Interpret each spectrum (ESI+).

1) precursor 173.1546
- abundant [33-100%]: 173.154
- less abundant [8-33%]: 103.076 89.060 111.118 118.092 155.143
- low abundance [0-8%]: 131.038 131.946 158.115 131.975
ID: Likely formula C10H20O2 ([M+H]+, ion C10H21O2+). Estimated probability 0.82. RT = 5.5 min.
Ranked candidates for C10H20O2 [M+H]+: Methyl nonanoate, CCCCCCCCC(=O)OC: 0.39 | Isoamyl isovalerate, CC(C)CCOC(=O)CC(C)C: 0.05 | Capric acid, CCCCCCCCCC(=O)O: 0.05 | 2-(2-methylpentyl)-1,4-dioxane, CCCC(C)CC1COCCO1: 0.04 | none of these: 0.47
Peak assignments: 103.076 = C5H11O2+ (loss of C5H10) | 111.118 = C8H15+ (loss of C2H6O2) | 155.143 = C10H19O+ (loss of H2O) | 173.154 = precursor

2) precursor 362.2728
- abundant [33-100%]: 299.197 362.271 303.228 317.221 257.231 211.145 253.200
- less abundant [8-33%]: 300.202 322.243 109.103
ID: Ion formula probably C22H36NO3+. This scan alone may not settle the call. Much of the strong signal is not assigned to this ion. RT = 5.6 min

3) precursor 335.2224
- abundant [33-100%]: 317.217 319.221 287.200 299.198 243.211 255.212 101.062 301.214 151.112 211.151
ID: Likely formula C20H30O4 ([M+H]+, ion C20H31O4+). RT = 5.5 min

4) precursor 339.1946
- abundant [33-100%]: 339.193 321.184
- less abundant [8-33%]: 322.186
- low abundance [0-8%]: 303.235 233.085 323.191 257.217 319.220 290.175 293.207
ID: Likely formula C20H28O3 ([M+Na]+, ion C20H28NaO3+). This scan alone may not settle the call. Estimated probability 0.82. RT = 5.6 min.
Ranked candidates for C20H28O3 [M+Na]+: CC(C)(O)c1ccc2c(c1)CCC1C(C)(C(=O)O)CCCC21C: 0.16 | CC(C)c1ccc2c(c1)C(O)CC1C(C)(C(=O)O)CCCC21C: 0.08 | none of these: 0.76
Peak assignments: 321.184 = C20H26NaO2+ (loss of H2O) | 339.193 = precursor

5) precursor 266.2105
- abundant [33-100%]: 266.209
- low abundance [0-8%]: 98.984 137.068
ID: Ion formula probably C14H29NNaO2+. This ion alone may not settle the call. RT = 5.3 min

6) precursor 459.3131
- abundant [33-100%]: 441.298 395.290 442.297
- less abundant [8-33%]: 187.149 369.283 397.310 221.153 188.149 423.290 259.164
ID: Likely formula C28H42O5 ([M+H]+, ion C28H43O5+). Estimated probability 0.71. RT = 5.6 min.
Peak assignments: 187.149 = C14H19+ | 221.153 = C14H21O2+ | 395.290 = C27H39O2+ (loss of CH2O2 + H2O) | 397.310 = C27H41O2+ (loss of CH2O3) | 423.290 = C28H39O3+ (loss of 2 H2O) | 441.298 = C28H41O4+ (loss of H2O)

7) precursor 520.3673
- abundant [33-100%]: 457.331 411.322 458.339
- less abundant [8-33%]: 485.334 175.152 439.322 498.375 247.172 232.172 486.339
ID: Ion formula probably C30H50NO6+. This scan alone may not settle the call. Estimated probability 0.71. RT = 5.5 min.
Peak assignments: 232.172 = C15H22NO+ | 247.172 = C16H23O2+ | 411.322 = C28H43O2+ | 439.322 = C29H43O3+ (loss of CH7NO3) | 457.331 = C29H45O4+ (loss of CH5NO2)

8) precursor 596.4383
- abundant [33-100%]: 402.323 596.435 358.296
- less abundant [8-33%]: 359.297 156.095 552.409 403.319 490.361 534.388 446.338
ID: No annotation. RT = 5.6 min

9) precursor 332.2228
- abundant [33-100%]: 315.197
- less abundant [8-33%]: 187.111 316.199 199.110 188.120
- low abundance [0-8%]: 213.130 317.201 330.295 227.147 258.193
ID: [M+NH4]+ of C20H26O3; best candidate, uncertain: CC(C)c1ccc2c(c1)C(=O)CC1C(C)(C(=O)O)CCCC21C. Estimated probability 0.56. RT = 5.7 min.
Ranked candidates for C20H26O3 [M+NH4]+: CC(C)c1ccc2c(c1)C(=O)CC1C(C)(C(=O)O)CCCC21C: 0.56 | CC(C)c1ccc2c(c1)C(=O)CC1C(C)(OC=O)CCCC21C: 0.08 | CC(C)c1cc2c(cc1O)C1(C)CCCC3(C)C(=O)OC(C2)C31: 0.06 | CC(C)c1ccc2c(c1)CC(=O)C1C(C)(C(=O)O)CCCC21C: 0.05 | CC(C)c1ccc2c(c1)C(=O)CC1(C)C(C(=O)O)CCCC21C: 0.05 | none of these: 0.20
Peak assignments: 187.111 = C13H15O+ | 199.110 = C14H15O+ | 315.197 = C20H27O3+ (loss of NH3)

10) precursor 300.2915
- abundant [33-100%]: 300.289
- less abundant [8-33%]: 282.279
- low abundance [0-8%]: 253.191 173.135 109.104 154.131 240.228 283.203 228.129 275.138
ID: Ion formula probably C18H38NO2+. RT = 5.5 min

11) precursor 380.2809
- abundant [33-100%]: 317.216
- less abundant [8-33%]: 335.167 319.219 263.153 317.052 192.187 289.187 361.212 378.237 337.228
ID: Ion formula probably C22H38NO4+. This scan alone may not settle the call. Much of the strong signal is not assigned to this ion. RT = 5.2 min

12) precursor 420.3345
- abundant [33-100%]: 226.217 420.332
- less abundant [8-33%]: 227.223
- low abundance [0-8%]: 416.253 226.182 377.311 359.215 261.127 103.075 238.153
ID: Tentatively CCCCCCCCCCCC(=O)NCCOCCOCCOCCOCCO or a related isomer (C22H45NO6, [M+H]+). This scan alone may not settle the call. Estimated probability 0.65. RT = 5.4 min.
Ranked candidates for C22H45NO6 [M+H]+: CCCCCCCCCCCC(=O)NCCOCCOCCOCCOCCO: 0.65 | none of these: 0.35
Peak assignments: 226.217 = C14H28NO+ | 420.332 = precursor

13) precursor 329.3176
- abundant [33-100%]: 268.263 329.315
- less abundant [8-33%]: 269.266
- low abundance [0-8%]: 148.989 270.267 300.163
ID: [M+H]+ of C19H40N2O2; probably N,N-dimethyl-3-(tetradecanoylamino)propan-1-amine oxide, CCCCCCCCCCCCCC(=O)NCCC[N+](C)(C)[O-] or a near isomer. Estimated probability 0.74. RT = 5.3 min.
Ranked candidates for C19H40N2O2 [M+H]+: N,N-dimethyl-3-(tetradecanoylamino)propan-1-amine oxide, CCCCCCCCCCCCCC(=O)NCCC[N+](C)(C)[O-]: 0.74 | none of these: 0.26
Peak assignments: 268.263 = C17H34NO+ (loss of C2H7NO) | 329.315 = precursor

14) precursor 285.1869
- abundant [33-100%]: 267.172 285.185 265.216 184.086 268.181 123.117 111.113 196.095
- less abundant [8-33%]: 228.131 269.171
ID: Ion formula probably C19H25O2+. This scan alone may not settle the call. RT = 5.2 min

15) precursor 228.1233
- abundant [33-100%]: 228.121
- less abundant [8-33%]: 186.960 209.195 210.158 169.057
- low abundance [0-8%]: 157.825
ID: Ion formula probably C9H19NNaO4+. This ion alone may not settle the call. RT = 5.5 min

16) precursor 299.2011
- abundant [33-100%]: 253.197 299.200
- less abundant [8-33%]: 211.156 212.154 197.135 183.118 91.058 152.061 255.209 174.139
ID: Likely formula C20H26O2 ([M+H]+, ion C20H27O2+). Estimated probability 0.80. RT = 5.4 min.
Peak assignments: 183.118 = C14H15+ | 253.197 = C19H25+ (loss of CH2O2) | 255.209 = C19H27+ (loss of CO2) | 299.200 = precursor

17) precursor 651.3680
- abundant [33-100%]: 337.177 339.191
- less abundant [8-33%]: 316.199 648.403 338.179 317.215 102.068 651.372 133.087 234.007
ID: Ion formula C40H52NaO6+; adduct and structure open. This scan alone may not settle the call. Estimated probability 0.94. RT = 5.7 min.
Peak assignments: 339.191 = C20H28NaO3+ | 651.372 = precursor

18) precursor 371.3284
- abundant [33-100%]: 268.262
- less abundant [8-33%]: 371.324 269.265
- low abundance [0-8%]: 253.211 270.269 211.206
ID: Ion formula probably C21H43N2O3+. Estimated probability 0.77. RT = 5.2 min.
Peak assignments: 268.262 = C17H34NO+ | 371.324 = precursor

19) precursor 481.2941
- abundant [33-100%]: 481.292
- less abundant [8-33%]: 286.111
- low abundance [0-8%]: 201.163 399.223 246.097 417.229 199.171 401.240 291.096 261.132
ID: Ion formula C28H42NaO5+; adduct and structure open. This ion alone may not settle the call. RT = 5.5 min

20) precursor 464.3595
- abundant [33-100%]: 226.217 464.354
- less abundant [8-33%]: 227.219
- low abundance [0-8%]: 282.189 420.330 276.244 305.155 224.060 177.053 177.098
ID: [M+H]+ of C24H49NO7; probably CCCCCCCCCCCC(=O)NCCOCCOCCOCCOCCOCCO or a near isomer. Estimated probability 0.74. RT = 5.4 min.
Ranked candidates for C24H49NO7 [M+H]+: CCCCCCCCCCCC(=O)NCCOCCOCCOCCOCCOCCO: 0.74 | none of these: 0.26
Peak assignments: 226.217 = C14H28NO+ | 282.189 = C12H28NO6+ | 420.330 = C22H46NO6+ (loss of C2H4O) | 464.354 = precursor

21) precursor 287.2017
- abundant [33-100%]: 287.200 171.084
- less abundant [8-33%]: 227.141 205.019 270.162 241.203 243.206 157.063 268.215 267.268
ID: Ion formula probably C19H27O2+. This scan alone may not settle the call. RT = 5.8 min

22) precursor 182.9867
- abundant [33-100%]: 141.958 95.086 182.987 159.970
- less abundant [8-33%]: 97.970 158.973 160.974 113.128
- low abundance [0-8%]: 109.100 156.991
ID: Reads as iron adduct ion (FeC5H7N2O2+). Estimated probability 0.70. RT = 5.3 min

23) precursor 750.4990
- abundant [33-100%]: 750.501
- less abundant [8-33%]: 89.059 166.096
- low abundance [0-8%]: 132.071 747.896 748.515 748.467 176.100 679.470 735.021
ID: Small ions: 89.059 C4H9O2+. RT = 5.7 min

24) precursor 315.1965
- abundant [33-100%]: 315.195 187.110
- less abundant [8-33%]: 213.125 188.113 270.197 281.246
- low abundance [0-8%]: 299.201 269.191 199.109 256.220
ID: Tentatively CC(C)c1ccc2c(c1)C(=O)CC1C(C)(C(=O)O)CCCC21C or a related isomer (C20H26O3, [M+H]+). Estimated probability 0.57. RT = 5.7 min.
Ranked candidates for C20H26O3 [M+H]+: CC(C)c1ccc2c(c1)C(=O)CC1C(C)(C(=O)O)CCCC21C: 0.43 | CC(C)c1ccc2c(c1)C(=O)CC1C(C)(OC=O)CCCC21C: 0.07 | CC(C)c1ccc2c(c1)C(=O)CC1C(C)(C)CCCC21C(=O)O: 0.03 | none of these: 0.47
Peak assignments: 187.110 = C13H15O+ | 199.109 = C14H15O+ | 213.125 = C15H17O+ | 269.191 = C19H25O+ (loss of CH2O2) | 315.195 = precursor

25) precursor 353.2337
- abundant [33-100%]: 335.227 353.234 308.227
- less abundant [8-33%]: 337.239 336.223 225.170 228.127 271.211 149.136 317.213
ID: Ion formula probably C20H33O5+. Much of the strong signal is not assigned to this ion. RT = 5.5 min

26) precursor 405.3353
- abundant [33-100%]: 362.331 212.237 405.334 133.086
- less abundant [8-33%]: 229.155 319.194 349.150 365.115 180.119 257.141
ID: Precursor loses HNCO to 362.331. RT = 5.8 min

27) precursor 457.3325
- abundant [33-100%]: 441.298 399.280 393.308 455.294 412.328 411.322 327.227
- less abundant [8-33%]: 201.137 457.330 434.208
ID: Ion formula C29H45O4+; adduct and structure open. This scan alone may not settle the call. Much of the strong signal is not assigned to this ion. RT = 5.5 min

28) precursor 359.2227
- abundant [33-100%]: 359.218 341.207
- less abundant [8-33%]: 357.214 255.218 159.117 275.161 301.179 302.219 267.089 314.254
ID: Ion formula C20H32NaO4+; adduct and structure open. This scan alone may not settle the call. RT = 5.5 min

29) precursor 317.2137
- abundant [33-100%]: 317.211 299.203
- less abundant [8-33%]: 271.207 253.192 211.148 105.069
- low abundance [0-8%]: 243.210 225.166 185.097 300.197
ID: Likely formula C20H28O3 ([M+H]+, ion C20H29O3+). Estimated probability 0.74. RT = 5.6 min.
Peak assignments: 105.069 = C8H9+ | 185.097 = C13H13O+ | 211.148 = C16H19+ | 225.166 = C17H21+ (loss of C3H8O3) | 243.210 = C18H27+ (loss of C2H2O3) | 253.192 = C19H25+ (loss of CH2O2 + H2O) | 271.207 = C19H27O+ (loss of CH2O2) | 299.203 = C20H27O2+ (loss of H2O) | 317.211 = precursor

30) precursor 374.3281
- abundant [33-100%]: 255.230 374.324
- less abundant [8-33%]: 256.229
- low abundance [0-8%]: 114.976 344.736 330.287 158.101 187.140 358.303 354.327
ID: Ion formula probably C21H44NO4+. This scan alone may not settle the call. Estimated probability 0.88. RT = 5.6 min.
Peak assignments: 255.230 = C16H31O2+ | 256.229 = C15H30NO2+ | 374.324 = precursor

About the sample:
Source: Homo sapiens
Instrument: maXis
Study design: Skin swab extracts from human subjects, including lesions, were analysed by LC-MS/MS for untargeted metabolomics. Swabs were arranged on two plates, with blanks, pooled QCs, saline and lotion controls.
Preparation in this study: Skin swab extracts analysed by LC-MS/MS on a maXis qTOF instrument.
This injection: material: skin swab extract
Project: skin swabs
